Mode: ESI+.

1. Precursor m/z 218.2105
strong (>30%): 100.112 [C6H14N+ (loss of C6H14O2)] 158.154 [C9H20NO+ (loss of C3H8O)]
medium (5-30%): 42.033 [C2H4N+ (loss of C10H24O2)] 57.069 [C4H9+ (loss of C8H19NO2)] 60.045 [C2H6NO+ (loss of C10H22O)] 70.065 [C4H8N+ (loss of C8H20O2)] 128.872 132.997 142.158 [C9H20N+ (loss of C3H8O2)] 144.918 158.095 172.077 182.113 218.210 [C12H28NO2+ precursor]
Result: Best ion formula, uncertain: C12H28NO2+. Confidence 0.68.

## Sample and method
Source: Homo sapiens
Acquired on: 6545 Q-TOF LC/MS
Dataset: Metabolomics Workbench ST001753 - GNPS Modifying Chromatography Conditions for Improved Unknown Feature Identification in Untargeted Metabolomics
